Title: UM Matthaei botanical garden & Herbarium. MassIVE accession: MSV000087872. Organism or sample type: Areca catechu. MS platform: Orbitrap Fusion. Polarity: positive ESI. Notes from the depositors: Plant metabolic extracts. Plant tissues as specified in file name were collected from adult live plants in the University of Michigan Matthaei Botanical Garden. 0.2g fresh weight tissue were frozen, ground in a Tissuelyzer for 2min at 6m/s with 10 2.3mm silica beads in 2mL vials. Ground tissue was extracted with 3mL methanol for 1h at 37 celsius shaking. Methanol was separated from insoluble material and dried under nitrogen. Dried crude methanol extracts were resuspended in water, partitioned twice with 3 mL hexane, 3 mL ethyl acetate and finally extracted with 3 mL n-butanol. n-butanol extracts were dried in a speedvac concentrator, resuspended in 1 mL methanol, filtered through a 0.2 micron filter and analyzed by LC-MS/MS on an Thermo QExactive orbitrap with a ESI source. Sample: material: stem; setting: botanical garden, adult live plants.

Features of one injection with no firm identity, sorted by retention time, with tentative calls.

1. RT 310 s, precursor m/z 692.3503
Major, >50%: 233.153 [C15H21O2+] 297.185 [C20H25O2+] 315.195 [C20H27O3+] | Moderate, 15-50%: 109.102 [C8H13+] 159.117 [C12H15+] 161.096 [C11H13O+] 187.112 [C13H15O+] 205.122 [C13H17O2+] 279.174 [C20H23O+] 287.200 [C19H27O2+]
Assignment: Best ion formula, uncertain: C32H54NO15+. Confidence 0.69.

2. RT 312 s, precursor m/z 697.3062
Major, >50%: 373.198 [C20H30NaO5+] 535.251 [C26H40NaO10+] | Moderate, 15-50%: 355.188 [C20H28NaO4+] 697.304 [precursor] | Minor, <15%: 311.199 [C19H28NaO2+] 336.886 336.922 534.349 546.562 573.335
Assignment: C32H50NaO15+; most likely C32H50O15 as [M+Na]+. No structure assigned. Confidence 0.78.

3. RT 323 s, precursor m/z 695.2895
Major, >50%: 371.183 [C20H28NaO5+] 533.235 [C26H38NaO10+] | Moderate, 15-50%: 695.287 [precursor] | Minor, <15%: 96.118 241.229 302.849 371.229 [C16H35O9+] 387.016 573.522 585.246
Assignment: Best ion formula, uncertain: C32H48NaO15+. Confidence 0.75.

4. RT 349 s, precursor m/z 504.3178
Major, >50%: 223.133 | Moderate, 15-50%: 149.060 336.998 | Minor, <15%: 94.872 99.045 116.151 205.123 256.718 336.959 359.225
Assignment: Small ions: 99.045 C5H7O2+. Tentative formulas, best first: C25H46NO9+ (score 0.19, explains 46%); C26H50NO4S2+ (score 0.18, explains 52%). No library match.

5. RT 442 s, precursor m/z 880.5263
Major, >50%: 283.154 [C15H23O5+] 313.273 [C19H37O3+] 521.383 [C31H53O6+] | Minor, <15%: 91.040 [C3H7O3+] 145.049 [C6H9O4+] 163.112 [C11H15O+] 209.117 [C12H17O3+] 336.844 336.877 745.765
Assignment: C43H78NO17+; most likely C43H74O17 as [M+NH4]+. No structure assigned. Confidence 0.74.

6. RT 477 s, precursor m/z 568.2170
Major, >50%: 149.060 [C9H9O2+] | Moderate, 15-50%: 193.086 [C11H13O3+] | Minor, <15%: 105.034 [C7H5O+] 119.086 [C9H11+] 133.101 [C10H13+] 145.101 [C11H13+] 157.101 [C12H13+] 175.148 [C13H19+] 209.133 [C16H17+] 338.260
Assignment: C30H34NO10+; most likely C30H30O10 as [M+NH4]+. No structure assigned. Confidence 0.73.
Ranked candidates for C30H30O10 [M+NH4]+: O=C(OCCOCCOC(=O)c1ccccc1C(=O)OCCOCCOC(=O)c1ccccc1)c1ccccc1 (in silico): 15%; other: 85%
